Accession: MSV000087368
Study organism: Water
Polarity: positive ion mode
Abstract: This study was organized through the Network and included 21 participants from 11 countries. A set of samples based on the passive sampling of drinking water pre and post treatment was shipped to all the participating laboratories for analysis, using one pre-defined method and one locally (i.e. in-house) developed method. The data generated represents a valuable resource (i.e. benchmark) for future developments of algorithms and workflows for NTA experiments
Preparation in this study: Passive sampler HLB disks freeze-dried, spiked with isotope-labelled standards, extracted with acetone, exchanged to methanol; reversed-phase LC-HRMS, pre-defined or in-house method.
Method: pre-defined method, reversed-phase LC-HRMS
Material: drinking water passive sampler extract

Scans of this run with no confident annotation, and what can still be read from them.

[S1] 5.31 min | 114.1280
53.0031  0.282, 55.0550  0.206 "C4H7+ loss of C3H9N", 56.0503  0.046 "C3H6N+ loss of C4H10", 56.0584  0.148, 57.0707  0.041 "C4H9+ loss of C3H7N", 58.0659  0.063 "C3H8N+ loss of C4H8", 59.0498  0.145, 69.0703  0.050 "C5H9+ loss of C2H7N", 70.0659  1.000 "C4H8N+ loss of C3H8", 70.0739  0.153, 71.0863  0.350 "C5H11+ loss of C2H5N", 72.0450  0.288, 74.0972  0.177 "C4H12N+ loss of C3H4", 98.0969  0.167 "C6H12N+ loss of CH4"
Result: Tentative composition C7H16N+. Confidence 0.67.

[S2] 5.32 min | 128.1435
55.0551  0.102 "C4H7+ loss of C4H11N", 58.0295  0.016, 58.0660  0.107 "C3H8N+ loss of C5H10", 69.0706  0.020 "C5H9+ loss of C3H9N", 83.0860  0.022 "C6H11+ loss of C2H7N", 86.0970  0.019 "C5H12N+ loss of C3H6", 98.0967  0.022 "C6H12N+ loss of C2H6", 100.1125  0.008 "C6H14N+ loss of C2H4", 110.0967  0.047, 128.1434  1.000 "C8H18N+ precursor"
Result: C8H18N+; most likely C8H17N as [M+H]+. No structure assigned. Confidence 0.85.
Structure candidates for C8H17N [M+H]+, most likely first: 0.21 N-ethylhex-2-en-1-amine, CCCC=CCNCC; 0.05 N-Ethyl-hexahydro-1H-azepine, CCN1CCCCCC1; 0.03 N-Ethylcyclohexylamine, CCNC1CCCCC1; 0.71 something else

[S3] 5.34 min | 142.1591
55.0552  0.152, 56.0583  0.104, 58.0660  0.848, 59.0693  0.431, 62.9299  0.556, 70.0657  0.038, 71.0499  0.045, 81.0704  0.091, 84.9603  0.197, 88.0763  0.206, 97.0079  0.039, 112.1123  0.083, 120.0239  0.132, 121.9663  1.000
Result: Composition C9H20N+; not identified further. This scan alone may not settle the call. Much of the strong signal is not assigned to this ion.

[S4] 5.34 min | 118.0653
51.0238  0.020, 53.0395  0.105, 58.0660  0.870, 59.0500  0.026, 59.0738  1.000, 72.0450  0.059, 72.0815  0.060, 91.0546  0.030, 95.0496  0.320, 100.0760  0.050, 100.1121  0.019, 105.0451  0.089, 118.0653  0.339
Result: Composition C8H8N+; not identified further.

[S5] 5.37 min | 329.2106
67.0548  0.092 "C5H7+", 69.0707  0.090 "C5H9+", 81.0705  0.087 "C6H9+", 91.0548  0.167 "C7H7+", 93.0707  0.133 "C7H9+", 95.0860  0.089 "C7H11+", 98.9845  0.744, 105.0701  0.082 "C8H9+", 107.0859  0.261 "C8H11+", 125.0964  0.091 "C8H13O+", 271.1694  0.219 "C18H23O2+ loss of C3H6O", 287.1632  0.214, 311.2003  0.215 "C21H27O2+ loss of H2O", 329.2106  1.000 "C21H29O3+ precursor"
Result: C21H29O3+; most likely C21H28O3 as [M+H]+. No structure assigned. Confidence 0.75.
Structure candidates for C21H28O3 [M+H]+, most likely first: 0.11 CCCCCc1cc(O)c2c(c1)OC(C)(C)C1=C2CC(C)CC1=O; 0.05 CCCCCc1cc(O)c2c(c1)OC(C)(C)C1=C2C(=O)C(C)CC1; 0.84 something else

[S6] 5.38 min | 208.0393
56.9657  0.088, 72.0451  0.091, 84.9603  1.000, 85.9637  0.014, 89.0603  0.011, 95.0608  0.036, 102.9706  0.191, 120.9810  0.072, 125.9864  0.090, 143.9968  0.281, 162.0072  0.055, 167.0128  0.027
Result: Reads as inorganic or metal-containing ion. Confidence 0.80.

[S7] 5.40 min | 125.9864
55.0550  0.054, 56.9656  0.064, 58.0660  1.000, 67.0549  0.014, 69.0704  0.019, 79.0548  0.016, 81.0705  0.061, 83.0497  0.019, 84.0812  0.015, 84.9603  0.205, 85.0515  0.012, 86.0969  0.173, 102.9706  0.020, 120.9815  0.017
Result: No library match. No confident formula.

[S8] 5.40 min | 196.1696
55.0187  0.008 "C3H3O+", 55.0550  0.074 "C4H7+", 57.0706  0.010 "C4H9+", 67.0549  0.054 "C5H7+", 69.0707  0.049 "C5H9+", 79.0548  0.024 "C6H7+", 81.0705  0.053 "C6H9+", 83.0859  0.027 "C6H11+", 84.0451  0.046 "C4H6NO+", 84.0812  0.020 "C5H10N+", 91.0550  0.010 "C7H7+", 93.0703  0.010 "C7H9+", 95.0860  0.037 "C7H11+", 196.1695  1.000 "C12H22NO+ precursor"
Result: C12H22NO+; most likely C12H21NO as [M+H]+. No structure assigned. Confidence 0.75.
Structure candidates for C12H21NO [M+H]+, most likely first: 0.17 5-[(E)-oct-1-enyl]pyrrolidin-2-one, CCCCCCC=CC1CCC(=O)N1; 0.83 something else

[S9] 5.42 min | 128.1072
55.0552  0.214 "C4H7+ loss of C3H7NO", 56.0504  0.010 "C3H6N+ loss of C4H8O", 58.0295  0.031 "C2H4NO+ loss of C5H10", 58.0660  0.213 "C3H8N+ loss of C4H6O", 69.0704  0.033 "C5H9+ loss of C2H5NO", 83.0861  0.046 "C6H11+ loss of CH3NO", 86.0969  0.049 "C5H12N+ loss of C2H2O", 98.0969  0.031 "C6H12N+ loss of CH2O", 100.1124  0.028 "C6H14N+ loss of CO", 110.0967  0.070 "C7H12N+ loss of H2O", 128.1071  1.000 "C7H14NO+ precursor"
Result: C7H14NO+; most likely C7H13NO as [M+H]+. No structure assigned. Confidence 0.88.
Structure candidates for C7H13NO [M+H]+, most likely first: 0.07 azepane-1-carbaldehyde, O=CN1CCCCCC1; 0.03 azocan-2-one, O=C1CCCCCCN1; 0.90 something else

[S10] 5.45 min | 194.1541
58.0661  0.025 "C3H8N+", 67.0551  0.026 "C5H7+", 70.0659  0.029 "C4H8N+", 81.0705  0.025 "C6H9+", 84.0812  0.022 "C5H10N+", 89.0602  0.063, 93.0704  0.018 "C7H9+", 98.0605  0.033 "C5H8NO+ loss of C7H12", 107.0494  0.032 "C7H7O+ loss of C5H13N", 129.0202  0.026, 130.0166  0.042, 133.0859  0.019, 135.0442  0.052, 194.1540  1.000 "C12H20NO+ precursor"
Result: Tentative composition C12H20NO+. This spectrum alone may not be enough to confirm it. Confidence 0.83.
Structure candidates for C12H19NO [M+H]+, most likely first: 0.12 1-azatricyclo[7.3.1.05,13]tridecan-2-one, O=C1CCC2CCCC3CCCN1C32; 0.88 something else

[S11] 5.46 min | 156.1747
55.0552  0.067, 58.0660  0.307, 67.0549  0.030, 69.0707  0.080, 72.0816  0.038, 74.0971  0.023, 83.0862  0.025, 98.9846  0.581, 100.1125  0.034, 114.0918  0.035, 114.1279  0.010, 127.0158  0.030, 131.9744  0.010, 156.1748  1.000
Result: Tentative composition C10H22N+.

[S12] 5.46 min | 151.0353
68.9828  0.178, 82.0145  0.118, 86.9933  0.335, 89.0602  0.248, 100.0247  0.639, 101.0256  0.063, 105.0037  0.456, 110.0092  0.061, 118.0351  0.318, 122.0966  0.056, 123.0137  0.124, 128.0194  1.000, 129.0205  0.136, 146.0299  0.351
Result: Reads as magnesium adduct ion (MgC5H7N2O2+). Confidence 0.79.

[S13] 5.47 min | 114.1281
53.0030  0.240, 55.0551  0.166 "C4H7+ loss of C3H9N", 56.0503  0.073 "C3H6N+ loss of C4H10", 56.0584  0.179, 57.0706  0.037, 58.0659  0.064 "C3H8N+ loss of C4H8", 59.0499  0.162, 69.0705  0.068 "C5H9+ loss of C2H7N", 70.0659  1.000 "C4H8N+ loss of C3H8", 71.0863  0.417 "C5H11+ loss of C2H5N", 72.0451  0.264, 74.0970  0.193 "C4H12N+ loss of C3H4", 98.0970  0.149 "C6H12N+ loss of CH4", 98.9847  0.091
Result: Tentative composition C7H16N+. Confidence 0.67.

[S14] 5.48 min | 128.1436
55.0552  0.100 "C4H7+ loss of C4H11N", 56.0502  0.007 "C3H6N+ loss of C5H12", 58.0296  0.015, 58.0660  0.096 "C3H8N+ loss of C5H10", 69.0706  0.018 "C5H9+ loss of C3H9N", 83.0861  0.020 "C6H11+ loss of C2H7N", 86.0969  0.020 "C5H12N+ loss of C3H6", 98.0968  0.020 "C6H12N+ loss of C2H6", 98.9846  0.078, 100.0759  0.005, 110.0967  0.040, 128.1435  1.000 "C8H18N+ precursor"
Result: Tentative composition C8H18N+. This spectrum alone may not be enough to confirm it. Confidence 0.79.
Structure candidates for C8H17N [M+H]+, most likely first: 0.15 N-ethylhex-2-en-1-amine, CCCC=CCNCC; 0.04 N-Ethyl-hexahydro-1H-azepine, CCN1CCCCCC1; 0.81 something else

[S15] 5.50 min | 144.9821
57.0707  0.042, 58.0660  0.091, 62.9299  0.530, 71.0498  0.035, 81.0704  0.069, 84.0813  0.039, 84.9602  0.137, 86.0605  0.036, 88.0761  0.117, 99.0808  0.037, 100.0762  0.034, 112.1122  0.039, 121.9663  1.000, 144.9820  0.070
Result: Reads as iron adduct ion (FeC3H7NO2+). This scan alone may not settle the call. Confidence 0.95.
